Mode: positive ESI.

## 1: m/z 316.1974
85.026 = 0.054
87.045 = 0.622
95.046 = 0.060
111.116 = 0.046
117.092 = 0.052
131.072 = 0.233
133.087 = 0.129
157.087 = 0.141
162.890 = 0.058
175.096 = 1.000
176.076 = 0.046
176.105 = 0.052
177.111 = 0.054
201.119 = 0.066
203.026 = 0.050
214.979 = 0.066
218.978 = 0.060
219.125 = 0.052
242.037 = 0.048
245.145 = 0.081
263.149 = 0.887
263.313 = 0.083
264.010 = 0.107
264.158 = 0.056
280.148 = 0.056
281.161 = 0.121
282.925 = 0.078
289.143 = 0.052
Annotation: Losses from the precursor: H2O + NH3 to 281.161. Small ions: 87.045 C4H7O2+. No formula scored well. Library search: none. It comes off at 142 s.

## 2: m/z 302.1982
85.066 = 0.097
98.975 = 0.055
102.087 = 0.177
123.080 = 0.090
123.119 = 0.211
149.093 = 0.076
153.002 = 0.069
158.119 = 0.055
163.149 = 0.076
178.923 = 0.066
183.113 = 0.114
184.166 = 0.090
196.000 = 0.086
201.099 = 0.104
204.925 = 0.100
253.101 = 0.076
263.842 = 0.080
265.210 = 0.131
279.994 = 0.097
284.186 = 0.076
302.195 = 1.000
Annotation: Ion formula probably C15H28NO5+. This scan alone may not settle the call. It comes off at 135 s.

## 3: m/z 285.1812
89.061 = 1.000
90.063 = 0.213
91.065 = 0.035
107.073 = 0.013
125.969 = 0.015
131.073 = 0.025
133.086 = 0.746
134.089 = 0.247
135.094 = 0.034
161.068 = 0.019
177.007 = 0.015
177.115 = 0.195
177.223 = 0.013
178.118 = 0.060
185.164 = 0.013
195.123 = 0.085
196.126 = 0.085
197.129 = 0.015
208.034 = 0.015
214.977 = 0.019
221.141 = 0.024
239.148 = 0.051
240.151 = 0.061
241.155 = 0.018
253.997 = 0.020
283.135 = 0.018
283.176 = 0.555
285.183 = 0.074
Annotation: Ion formula probably C14H25N2O4+. This ion alone may not settle the call. It comes off at 147 s.

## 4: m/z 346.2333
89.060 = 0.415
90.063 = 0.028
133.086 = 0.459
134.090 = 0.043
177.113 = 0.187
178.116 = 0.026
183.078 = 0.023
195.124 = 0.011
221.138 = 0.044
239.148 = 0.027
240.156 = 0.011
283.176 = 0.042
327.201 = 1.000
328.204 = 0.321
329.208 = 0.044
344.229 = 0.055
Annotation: Small ions: 89.060 C4H9O2+. No formula scored well. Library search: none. It comes off at 155 s.

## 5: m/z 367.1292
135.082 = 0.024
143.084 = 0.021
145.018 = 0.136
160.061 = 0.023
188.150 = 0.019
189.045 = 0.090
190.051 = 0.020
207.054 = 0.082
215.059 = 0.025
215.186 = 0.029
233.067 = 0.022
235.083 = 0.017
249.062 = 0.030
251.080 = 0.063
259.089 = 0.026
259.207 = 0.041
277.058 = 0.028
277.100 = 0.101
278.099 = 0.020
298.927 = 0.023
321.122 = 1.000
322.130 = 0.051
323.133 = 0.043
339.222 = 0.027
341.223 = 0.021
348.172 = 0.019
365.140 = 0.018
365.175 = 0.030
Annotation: Ion formula probably C20H19N2O5+. This scan alone may not settle the call. It comes off at 146 s.
Fragment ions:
  321.122: C19H17N2O3+ (loss of CH2O2)
  251.080: C15H11N2O2+ (loss of C5H8O3)
  207.054: C13H7N2O+ (loss of C7H12O4)

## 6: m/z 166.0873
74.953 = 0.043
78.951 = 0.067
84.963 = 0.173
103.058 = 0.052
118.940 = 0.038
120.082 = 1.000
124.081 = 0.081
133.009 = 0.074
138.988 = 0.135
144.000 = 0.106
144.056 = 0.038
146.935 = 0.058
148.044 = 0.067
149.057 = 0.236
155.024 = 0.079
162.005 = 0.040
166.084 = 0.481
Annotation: Ion formula probably C9H12NO2+. This scan alone may not settle the call. It comes off at 67 s.

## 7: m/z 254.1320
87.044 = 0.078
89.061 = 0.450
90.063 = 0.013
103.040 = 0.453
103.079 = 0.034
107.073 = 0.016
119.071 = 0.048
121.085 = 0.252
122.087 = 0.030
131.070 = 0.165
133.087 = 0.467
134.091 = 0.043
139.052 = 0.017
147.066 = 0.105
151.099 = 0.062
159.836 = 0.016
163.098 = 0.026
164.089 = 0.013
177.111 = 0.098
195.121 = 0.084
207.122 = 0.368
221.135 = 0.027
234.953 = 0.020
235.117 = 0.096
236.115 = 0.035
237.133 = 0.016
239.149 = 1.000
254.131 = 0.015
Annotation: Small ions: 121.085 C5H13O3+. No formula scored well. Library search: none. It comes off at 138 s.

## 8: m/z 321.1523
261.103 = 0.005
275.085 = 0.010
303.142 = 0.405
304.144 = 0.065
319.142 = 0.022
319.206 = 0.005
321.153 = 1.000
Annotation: Losses from the precursor: H2O to 303.142. Tentative formulas, best first: C14H25O8+, score 0.66; C18H25O3S+, score 0.15. If right, neutral C14H24O8, [M+H]+. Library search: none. It comes off at 142 s.

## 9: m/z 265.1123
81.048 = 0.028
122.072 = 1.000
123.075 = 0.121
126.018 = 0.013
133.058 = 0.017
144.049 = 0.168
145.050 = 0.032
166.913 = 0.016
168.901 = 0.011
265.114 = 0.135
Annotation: The ion is C12H17N4OS+. Likely class: Diazines. This scan alone may not settle the call. It comes off at 31 s.
Fragment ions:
  265.114: C12H17N4OS+ (precursor)
  122.072: C6H8N3+ (loss of C6H9NOS)

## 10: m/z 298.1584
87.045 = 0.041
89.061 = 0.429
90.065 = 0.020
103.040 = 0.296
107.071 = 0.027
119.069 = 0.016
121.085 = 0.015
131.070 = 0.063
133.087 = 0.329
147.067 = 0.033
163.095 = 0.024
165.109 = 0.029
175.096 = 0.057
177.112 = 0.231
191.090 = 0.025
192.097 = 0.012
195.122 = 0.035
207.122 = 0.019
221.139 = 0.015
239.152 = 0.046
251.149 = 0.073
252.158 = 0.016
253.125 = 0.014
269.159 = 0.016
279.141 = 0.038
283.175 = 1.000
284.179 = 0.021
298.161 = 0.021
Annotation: No formula scored well. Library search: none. It comes off at 148 s.

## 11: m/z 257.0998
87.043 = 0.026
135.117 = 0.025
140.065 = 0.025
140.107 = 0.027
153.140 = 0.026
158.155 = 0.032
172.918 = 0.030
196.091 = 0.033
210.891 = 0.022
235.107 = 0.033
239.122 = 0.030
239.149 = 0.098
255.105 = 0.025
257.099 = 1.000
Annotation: Small ions: 87.043 C4H7O2+. No formula scored well. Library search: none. It comes off at 149 s.

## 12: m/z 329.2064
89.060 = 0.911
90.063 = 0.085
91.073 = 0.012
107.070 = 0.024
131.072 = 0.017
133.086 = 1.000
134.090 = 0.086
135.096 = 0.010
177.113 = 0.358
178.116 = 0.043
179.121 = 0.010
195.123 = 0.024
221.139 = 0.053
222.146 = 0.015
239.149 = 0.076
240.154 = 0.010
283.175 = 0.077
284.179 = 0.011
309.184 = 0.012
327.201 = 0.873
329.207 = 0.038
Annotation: Small ions: 89.060 C4H9O2+. No formula scored well. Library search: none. It comes off at 155 s.

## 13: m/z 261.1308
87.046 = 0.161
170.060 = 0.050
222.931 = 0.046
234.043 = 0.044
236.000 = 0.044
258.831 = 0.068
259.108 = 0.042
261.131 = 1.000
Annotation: The ion is C10H22NaO6+. This ion alone may not settle the call. It comes off at 142 s.

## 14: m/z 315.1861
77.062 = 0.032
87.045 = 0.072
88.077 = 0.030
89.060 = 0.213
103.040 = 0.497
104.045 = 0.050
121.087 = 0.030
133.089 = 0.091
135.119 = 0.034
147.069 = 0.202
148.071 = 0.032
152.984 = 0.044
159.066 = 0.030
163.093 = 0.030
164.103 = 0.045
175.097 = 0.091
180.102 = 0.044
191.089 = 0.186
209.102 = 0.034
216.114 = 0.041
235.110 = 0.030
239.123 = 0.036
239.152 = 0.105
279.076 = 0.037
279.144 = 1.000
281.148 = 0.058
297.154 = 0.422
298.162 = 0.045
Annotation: Small ions: 89.060 C4H9O2+, 87.045 C4H7O2+. No formula scored well. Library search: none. It comes off at 145 s.

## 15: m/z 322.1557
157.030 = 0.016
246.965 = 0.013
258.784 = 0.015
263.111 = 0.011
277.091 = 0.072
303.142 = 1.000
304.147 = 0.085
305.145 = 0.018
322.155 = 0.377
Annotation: Ion formula probably C19H20N3O2+. This scan alone may not settle the call. It comes off at 140 s.

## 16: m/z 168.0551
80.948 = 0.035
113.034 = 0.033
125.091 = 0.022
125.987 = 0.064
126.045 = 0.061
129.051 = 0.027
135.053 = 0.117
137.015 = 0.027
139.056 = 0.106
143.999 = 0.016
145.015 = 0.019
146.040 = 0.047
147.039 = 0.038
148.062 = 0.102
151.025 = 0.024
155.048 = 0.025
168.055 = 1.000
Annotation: Losses from the precursor: C2H2O to 126.045. No formula scored well. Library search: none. It comes off at 148 s.

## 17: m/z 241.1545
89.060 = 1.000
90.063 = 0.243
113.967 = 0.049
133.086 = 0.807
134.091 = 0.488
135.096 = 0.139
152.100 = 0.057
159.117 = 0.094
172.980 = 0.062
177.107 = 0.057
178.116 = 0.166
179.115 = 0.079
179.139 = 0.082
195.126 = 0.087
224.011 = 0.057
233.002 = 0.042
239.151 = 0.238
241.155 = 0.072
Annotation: Small ions: 89.060 C4H9O2+. No formula scored well. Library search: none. It comes off at 138 s.

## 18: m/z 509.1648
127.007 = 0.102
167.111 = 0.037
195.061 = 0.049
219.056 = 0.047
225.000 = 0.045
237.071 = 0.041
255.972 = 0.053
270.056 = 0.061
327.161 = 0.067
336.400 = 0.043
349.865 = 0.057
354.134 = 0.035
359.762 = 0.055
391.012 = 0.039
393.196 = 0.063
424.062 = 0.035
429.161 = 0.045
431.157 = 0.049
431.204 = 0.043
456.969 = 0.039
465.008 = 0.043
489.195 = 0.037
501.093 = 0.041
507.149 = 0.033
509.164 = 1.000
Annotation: Ion formula probably C22H30NaO12+. This scan alone may not settle the call. It comes off at 151 s.

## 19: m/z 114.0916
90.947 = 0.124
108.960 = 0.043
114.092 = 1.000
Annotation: Ion formula probably C6H12NO+. This scan alone may not settle the call. It comes off at 129 s.

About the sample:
Species: Homo sapiens
Acquired on: maXis
Study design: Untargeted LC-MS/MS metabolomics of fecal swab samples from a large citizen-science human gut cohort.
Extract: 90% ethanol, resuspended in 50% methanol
Material: feces
Clinical group: unhealthy (not otherwise specified)
Study: AmericanGut3K dataset
MassIVE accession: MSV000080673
